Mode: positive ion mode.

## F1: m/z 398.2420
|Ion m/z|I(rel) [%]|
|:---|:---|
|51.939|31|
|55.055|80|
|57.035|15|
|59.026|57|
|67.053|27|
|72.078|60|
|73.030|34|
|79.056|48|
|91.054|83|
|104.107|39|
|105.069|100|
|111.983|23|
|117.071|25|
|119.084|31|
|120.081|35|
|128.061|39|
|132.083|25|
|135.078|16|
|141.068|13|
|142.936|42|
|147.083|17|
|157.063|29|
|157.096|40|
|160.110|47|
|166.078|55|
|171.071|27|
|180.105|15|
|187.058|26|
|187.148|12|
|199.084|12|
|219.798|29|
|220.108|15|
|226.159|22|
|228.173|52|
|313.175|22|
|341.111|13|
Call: Tentative composition C21H33N3NaO3+. Another ion of the same compound would help confirm this. Observed at 68 s.

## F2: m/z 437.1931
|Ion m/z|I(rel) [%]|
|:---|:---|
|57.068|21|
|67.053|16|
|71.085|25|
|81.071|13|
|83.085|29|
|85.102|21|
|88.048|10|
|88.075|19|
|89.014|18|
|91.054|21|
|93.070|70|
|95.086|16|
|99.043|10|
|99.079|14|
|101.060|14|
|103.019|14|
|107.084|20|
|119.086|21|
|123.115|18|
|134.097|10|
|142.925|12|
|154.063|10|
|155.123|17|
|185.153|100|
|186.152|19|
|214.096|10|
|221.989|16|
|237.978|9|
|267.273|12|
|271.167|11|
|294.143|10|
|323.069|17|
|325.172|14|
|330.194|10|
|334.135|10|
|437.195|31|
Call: Tentative composition C24H30NaO6+. Observed at 76 s.
Fragment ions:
- 437.195: C24H30NaO6+ (precursor)
- 271.167: C16H24NaO2+
- 185.153: C11H21O2+
- 119.086: C9H11+
- 101.060: C5H9O2+
- 99.043: C5H7O2+
- 95.086: C7H11+
- 93.070: C7H9+
- 91.054: C7H7+
- 85.102: C6H13+
- 83.085: C6H11+
- 71.085: C5H11+
- 67.053: C5H7+

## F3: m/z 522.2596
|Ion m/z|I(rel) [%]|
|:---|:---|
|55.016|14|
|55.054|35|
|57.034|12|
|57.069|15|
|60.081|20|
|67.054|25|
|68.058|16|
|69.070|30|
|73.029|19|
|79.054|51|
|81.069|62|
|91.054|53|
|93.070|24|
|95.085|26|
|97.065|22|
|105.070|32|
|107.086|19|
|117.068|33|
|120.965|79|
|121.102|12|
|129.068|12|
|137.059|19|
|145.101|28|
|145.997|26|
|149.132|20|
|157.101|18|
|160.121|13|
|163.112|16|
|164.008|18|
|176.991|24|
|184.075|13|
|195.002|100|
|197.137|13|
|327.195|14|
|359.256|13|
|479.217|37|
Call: Tentative composition C25H42NNaO7P+. Another ion of the same compound would help confirm this. Observed at 77 s.
Fragment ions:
- 479.217: C23H37NaO7P+ (C2H5N lost)
- 327.195: C21H27O3+
- 195.002: C3H9NaO6P+
- 184.075: C12H10NO+
- 176.991: C3H7NaO5P+
- 164.008: C2H8NNaO4P+
- 163.112: C11H15O+
- 157.101: C12H13+
- 149.132: C11H17+
- 145.997: C2H6NNaO3P+
- 145.101: C11H13+
- 137.059: C8H9O2+
- 121.102: C9H13+
- 107.086: C8H11+
- 105.070: C8H9+
- 97.065: C6H9O+
- 95.085: C7H11+
- 93.070: C7H9+
- 91.054: C7H7+
- 81.069: C6H9+
- 79.054: C6H7+
- 69.070: C5H9+
- 67.054: C5H7+
- 60.081: C3H10N+
- 57.034: C3H5O+
- 55.054: C4H7+
- 55.016: CH4NaO+

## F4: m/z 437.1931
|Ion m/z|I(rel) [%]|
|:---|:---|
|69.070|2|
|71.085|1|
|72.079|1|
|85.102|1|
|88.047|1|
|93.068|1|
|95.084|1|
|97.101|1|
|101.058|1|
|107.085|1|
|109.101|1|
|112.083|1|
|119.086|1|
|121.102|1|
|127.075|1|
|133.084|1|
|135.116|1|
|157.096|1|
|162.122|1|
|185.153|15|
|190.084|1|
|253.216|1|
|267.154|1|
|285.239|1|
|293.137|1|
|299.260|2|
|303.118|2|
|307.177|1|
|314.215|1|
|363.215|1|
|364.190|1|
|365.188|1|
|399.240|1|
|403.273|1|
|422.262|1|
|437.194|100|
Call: Tentative composition C24H30NaO6+. Observed at 77 s.
Fragment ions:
- 437.194: C24H30NaO6+ (precursor)
- 185.153: C11H21O2+
- 135.116: C10H15+
- 127.075: C7H11O2+
- 121.102: C9H13+
- 119.086: C9H11+
- 109.101: C8H13+
- 107.085: C8H11+
- 97.101: C7H13+
- 85.102: C6H13+
- 71.085: C5H11+
- 69.070: C5H9+

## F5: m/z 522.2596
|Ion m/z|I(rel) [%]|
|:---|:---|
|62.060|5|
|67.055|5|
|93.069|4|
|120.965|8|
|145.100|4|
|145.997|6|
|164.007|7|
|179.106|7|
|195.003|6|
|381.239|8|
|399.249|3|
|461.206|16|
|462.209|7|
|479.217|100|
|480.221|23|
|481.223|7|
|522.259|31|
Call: A weak lead: LPE 20:5, C25H42NO7P, [M+Na]+. Observed at 79 s.
Fragment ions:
- 522.259: C25H42NNaO7P+ (precursor)
- 479.217: C23H37NaO7P+ (C2H5N lost)
- 461.206: C23H35NaO6P+ (C2H7NO lost)
- 381.239: C23H34NaO3+
- 195.003: C3H9NaO6P+
- 179.106: C11H15O2+
- 164.007: C2H8NNaO4P+
- 145.997: C2H6NNaO3P+
- 67.055: C5H7+
- 62.060: C2H8NO+

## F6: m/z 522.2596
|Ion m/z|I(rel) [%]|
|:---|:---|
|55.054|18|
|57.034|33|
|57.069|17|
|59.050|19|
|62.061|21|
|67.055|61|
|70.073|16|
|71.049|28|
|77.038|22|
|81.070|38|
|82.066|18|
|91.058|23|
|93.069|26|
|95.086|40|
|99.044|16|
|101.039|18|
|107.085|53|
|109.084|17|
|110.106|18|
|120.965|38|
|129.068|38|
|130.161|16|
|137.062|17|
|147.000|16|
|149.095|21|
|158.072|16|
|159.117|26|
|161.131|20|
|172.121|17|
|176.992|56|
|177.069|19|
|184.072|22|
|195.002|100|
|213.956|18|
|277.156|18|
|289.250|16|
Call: A weak lead: LPE 20:5, C25H42NO7P, [M+Na]+. A better scan would help confirm this. Observed at 79 s.
Fragment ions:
- 289.250: C18H34NaO+
- 195.002: C3H9NaO6P+
- 177.069: C14H9+
- 176.992: C3H7NaO5P+
- 159.117: C12H15+
- 158.072: C11H10O+•
- 149.095: C10H13O+
- 107.085: C8H11+
- 101.039: C8H5+
- 99.044: C5H7O2+
- 95.086: C7H11+
- 81.070: C6H9+
- 77.038: C6H5+
- 71.049: C4H7O+
- 67.055: C5H7+
- 62.061: C2H8NO+
- 59.050: C3H7O+
- 57.069: C4H9+
- 57.034: C3H5O+
- 55.054: C4H7+

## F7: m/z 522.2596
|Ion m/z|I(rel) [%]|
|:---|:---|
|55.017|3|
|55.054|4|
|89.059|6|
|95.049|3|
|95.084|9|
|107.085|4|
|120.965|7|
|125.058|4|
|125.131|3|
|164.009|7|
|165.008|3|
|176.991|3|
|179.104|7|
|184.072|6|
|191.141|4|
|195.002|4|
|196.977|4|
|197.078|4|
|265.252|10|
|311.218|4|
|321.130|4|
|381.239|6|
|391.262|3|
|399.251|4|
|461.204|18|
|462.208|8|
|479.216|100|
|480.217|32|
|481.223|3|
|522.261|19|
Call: Tentative composition C25H42NNaO7P+. Observed at 80 s.
Fragment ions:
- 522.261: C25H42NNaO7P+ (precursor)
- 479.216: C23H37NaO7P+ (C2H5N lost)
- 461.204: C23H35NaO6P+ (C2H7NO lost)
- 381.239: C23H34NaO3+
- 265.252: C18H33O+
- 184.072: C10H11NNaO+
- 179.104: C9H16NaO2+
- 164.009: C2H8NNaO4P+

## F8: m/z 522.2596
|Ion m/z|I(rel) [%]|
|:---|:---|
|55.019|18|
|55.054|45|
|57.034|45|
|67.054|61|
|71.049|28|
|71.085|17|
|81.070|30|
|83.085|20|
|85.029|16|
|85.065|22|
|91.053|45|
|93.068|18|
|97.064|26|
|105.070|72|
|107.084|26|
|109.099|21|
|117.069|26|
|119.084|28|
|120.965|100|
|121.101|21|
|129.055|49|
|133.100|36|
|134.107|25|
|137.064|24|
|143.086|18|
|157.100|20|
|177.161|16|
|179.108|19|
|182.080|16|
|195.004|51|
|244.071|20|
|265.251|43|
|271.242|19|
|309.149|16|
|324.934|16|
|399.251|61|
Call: Tentative composition C25H42NNaO7P+. A better scan would help confirm this. Observed at 80 s.
Fragment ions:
- 309.149: C16H24NO3P+•
- 271.242: C20H31+
- 265.251: C16H34NaO+
- 244.071: C8H16NNaO4P+
- 195.004: C3H9NaO6P+
- 182.080: C9H12NO3+
- 157.100: C12H13+
- 143.086: C11H11+
- 133.100: C10H13+
- 129.055: C6H9O3+
- 121.101: C9H13+
- 117.069: C9H9+
- 105.070: C8H9+
- 85.065: C5H9O+
- 85.029: C4H5O2+
- 83.085: C6H11+
- 81.070: C6H9+
- 71.085: C5H11+
- 71.049: C4H7O+
- 67.054: C5H7+
- 57.034: C3H5O+
- 55.054: C4H7+
- 55.019: C3H3O+

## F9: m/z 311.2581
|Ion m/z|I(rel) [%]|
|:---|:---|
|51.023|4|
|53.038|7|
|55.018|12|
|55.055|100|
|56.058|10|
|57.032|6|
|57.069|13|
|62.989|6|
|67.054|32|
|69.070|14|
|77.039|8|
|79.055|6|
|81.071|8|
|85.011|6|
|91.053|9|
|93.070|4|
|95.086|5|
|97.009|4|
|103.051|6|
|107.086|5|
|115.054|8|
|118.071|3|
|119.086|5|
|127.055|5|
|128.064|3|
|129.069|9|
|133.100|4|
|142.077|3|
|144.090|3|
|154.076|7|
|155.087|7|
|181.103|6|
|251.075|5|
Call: Likely formula C19H34O3 ([M+H]+, ion C19H35O3+). Observed at 80 s.
Fragment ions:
- 119.086: C9H11+
- 115.054: C9H7+
- 107.086: C8H11+
- 95.086: C7H11+
- 81.071: C6H9+
- 77.039: C6H5+
- 69.070: C5H9+
- 67.054: C5H7+
- 57.069: C4H9+
- 55.055: C4H7+
- 55.018: C3H3O+
- 53.038: C4H5+
- 51.023: C4H3+

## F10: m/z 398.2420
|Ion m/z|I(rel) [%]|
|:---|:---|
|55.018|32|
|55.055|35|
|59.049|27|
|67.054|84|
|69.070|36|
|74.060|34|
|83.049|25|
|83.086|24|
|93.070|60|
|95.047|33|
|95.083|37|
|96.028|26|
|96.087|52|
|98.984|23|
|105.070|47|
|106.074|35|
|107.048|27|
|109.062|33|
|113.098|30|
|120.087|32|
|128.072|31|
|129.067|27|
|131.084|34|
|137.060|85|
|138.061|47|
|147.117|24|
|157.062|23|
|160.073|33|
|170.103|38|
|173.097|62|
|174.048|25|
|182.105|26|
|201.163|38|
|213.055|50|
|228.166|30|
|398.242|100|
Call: Tentative composition C21H33N3NaO3+. Another ion of the same compound would help confirm this. Observed at 83 s.
Fragment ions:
- 398.242: C21H33N3NaO3+ (precursor)
- 213.055: C13H9O3+
- 201.163: C15H21+
- 182.105: C9H14N2O2+•
- 173.097: C12H13O+
- 160.073: C8H11NNaO+
- 157.062: C9H10NaO+
- 147.117: C11H15+
- 137.060: C8H9O2+
- 109.062: C5H10NaO+
- 107.048: C7H7O+
- 105.070: C8H9+
- 95.047: C4H8NaO+
- 93.070: C7H9+
- 83.086: C6H11+
- 83.049: C5H7O+
- 74.060: C3H8NO+
- 69.070: C5H9+
- 67.054: C5H7+
- 59.049: C3H7O+
- 55.055: C4H7+
- 55.018: C3H3O+

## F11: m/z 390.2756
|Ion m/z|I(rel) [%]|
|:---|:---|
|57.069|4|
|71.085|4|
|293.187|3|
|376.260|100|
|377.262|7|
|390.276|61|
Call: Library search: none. Ranked ion formulas (unconfirmed): C22H36N3O3+ (82% of fragment height). The first would be C22H35N3O3 as [M+H]+. Assuming C22H36N3O3+: fragments: 376.260 C21H34N3O3+, 71.085 C5H11+, 57.069 C4H9+. Observed at 86 s.

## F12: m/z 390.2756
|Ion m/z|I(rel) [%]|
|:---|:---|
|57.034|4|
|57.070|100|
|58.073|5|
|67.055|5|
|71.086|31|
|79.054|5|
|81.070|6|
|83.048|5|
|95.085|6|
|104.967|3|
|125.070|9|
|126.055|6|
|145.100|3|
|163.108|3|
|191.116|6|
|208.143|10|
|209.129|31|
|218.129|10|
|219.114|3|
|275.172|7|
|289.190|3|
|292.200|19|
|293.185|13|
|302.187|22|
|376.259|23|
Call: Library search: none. Ranked ion formulas (unconfirmed): C22H36N3O3+ (90% of fragment height). The first would be C22H35N3O3 as [M+H]+. Assuming C22H36N3O3+: fragments: 376.259 C21H34N3O3+, 302.187 C17H24N3O2+, 293.185 C16H25N2O3+, 292.200 C16H26N3O2+, 218.129 C12H16N3O+, 209.129 C11H17N2O2+, 208.143 C11H18N3O+, 126.055 C6H8NO2+, 125.070 C6H9N2O+, 95.085 C7H11+, 83.048 C5H7O+, 81.070 C6H9+, 79.054 C6H7+, 71.086 C5H11+, 67.055 C5H7+, 57.070 C4H9+. Observed at 88 s.

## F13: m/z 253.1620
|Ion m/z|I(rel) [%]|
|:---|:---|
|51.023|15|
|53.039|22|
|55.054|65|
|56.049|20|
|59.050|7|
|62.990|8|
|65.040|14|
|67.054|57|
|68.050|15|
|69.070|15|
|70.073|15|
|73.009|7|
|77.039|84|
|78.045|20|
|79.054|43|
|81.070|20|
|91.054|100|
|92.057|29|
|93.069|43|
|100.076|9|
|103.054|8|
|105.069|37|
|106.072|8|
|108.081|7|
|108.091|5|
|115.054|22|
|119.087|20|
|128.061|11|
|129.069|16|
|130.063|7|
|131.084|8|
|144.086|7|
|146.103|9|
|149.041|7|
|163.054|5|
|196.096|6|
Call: Ion formula C15H25OS+; adduct and structure open. A better scan would help confirm this. Observed at 89 s.
Fragment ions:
- 129.069: C10H9+
- 115.054: C9H7+
- 105.069: C8H9+
- 103.054: C8H7+
- 93.069: C7H9+
- 91.054: C7H7+
- 81.070: C6H9+
- 79.054: C6H7+
- 77.039: C6H5+
- 69.070: C5H9+
- 67.054: C5H7+
- 62.990: CH3OS+
- 59.050: C3H7O+
- 55.054: C4H7+
- 53.039: C4H5+
- 51.023: C4H3+

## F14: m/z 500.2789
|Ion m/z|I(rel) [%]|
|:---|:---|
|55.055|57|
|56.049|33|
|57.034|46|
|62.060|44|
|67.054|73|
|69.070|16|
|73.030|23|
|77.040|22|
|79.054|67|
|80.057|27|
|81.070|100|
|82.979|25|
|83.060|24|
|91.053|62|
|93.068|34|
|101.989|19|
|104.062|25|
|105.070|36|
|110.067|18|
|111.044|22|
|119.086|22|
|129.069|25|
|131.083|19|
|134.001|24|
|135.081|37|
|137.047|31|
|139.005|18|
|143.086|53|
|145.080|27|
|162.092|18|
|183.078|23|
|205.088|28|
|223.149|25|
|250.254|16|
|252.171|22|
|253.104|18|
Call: Tentative composition C25H43NO7P+. A better scan would help confirm this. Observed at 90 s.
Fragment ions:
- 252.171: C11H27NO3P+
- 223.149: C17H19+
- 205.088: C15H11N+•
- 183.078: C6H16O4P+
- 162.092: C10H12NO+
- 137.047: C7H7NO2+•
- 135.081: C9H11O+
- 134.001: C3H5NO3P+
- 129.069: C10H9+
- 119.086: C9H11+
- 111.044: C6H7O2+
- 105.070: C8H9+
- 81.070: C6H9+
- 79.054: C6H7+
- 69.070: C5H9+
- 67.054: C5H7+
- 62.060: C2H8NO+
- 57.034: C3H5O+
- 56.049: C3H6N+
- 55.055: C4H7+

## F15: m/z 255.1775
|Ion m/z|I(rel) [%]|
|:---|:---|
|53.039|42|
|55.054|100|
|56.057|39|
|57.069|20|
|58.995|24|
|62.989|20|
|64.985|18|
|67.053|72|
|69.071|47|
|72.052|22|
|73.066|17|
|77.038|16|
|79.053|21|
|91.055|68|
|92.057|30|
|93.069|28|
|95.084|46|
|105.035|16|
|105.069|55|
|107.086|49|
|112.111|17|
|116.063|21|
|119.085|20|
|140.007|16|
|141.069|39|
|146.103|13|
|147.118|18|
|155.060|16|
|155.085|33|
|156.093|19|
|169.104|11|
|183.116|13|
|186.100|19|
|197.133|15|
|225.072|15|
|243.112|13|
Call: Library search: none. No confident formula. Small ions: 112.111 C7H14N+, 107.086 C8H11+, 69.071 C5H9+, 67.053 C5H7+, 57.069 C4H9+, 55.054 C4H7+, 53.039 C4H5+. Observed at 91 s.

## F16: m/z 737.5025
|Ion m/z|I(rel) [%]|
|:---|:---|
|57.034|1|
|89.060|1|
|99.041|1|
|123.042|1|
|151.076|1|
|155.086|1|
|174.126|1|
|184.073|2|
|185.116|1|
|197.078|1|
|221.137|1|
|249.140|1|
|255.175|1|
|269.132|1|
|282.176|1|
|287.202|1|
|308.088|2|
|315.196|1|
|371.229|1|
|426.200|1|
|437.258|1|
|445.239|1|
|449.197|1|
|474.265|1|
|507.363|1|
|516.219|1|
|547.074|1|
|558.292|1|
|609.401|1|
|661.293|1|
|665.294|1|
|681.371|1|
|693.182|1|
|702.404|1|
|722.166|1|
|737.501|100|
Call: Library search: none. No confident formula. Small ions: 155.086 C12H11+, 151.076 C9H11O2+, 89.060 C4H9O2+, 57.034 C3H5O+. Possible markers: 89.060 (polyethylene glycol unit). Observed at 93 s.

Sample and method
Organism: Tunicata
MS platform: 6545 Q-TOF LC/MS
Preparation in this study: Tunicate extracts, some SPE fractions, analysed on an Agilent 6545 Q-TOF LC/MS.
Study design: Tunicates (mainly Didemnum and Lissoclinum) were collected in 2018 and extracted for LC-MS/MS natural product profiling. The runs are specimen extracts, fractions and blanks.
Method: Agilent 6545 Q-TOF LC/MS
Material: tunicate
Data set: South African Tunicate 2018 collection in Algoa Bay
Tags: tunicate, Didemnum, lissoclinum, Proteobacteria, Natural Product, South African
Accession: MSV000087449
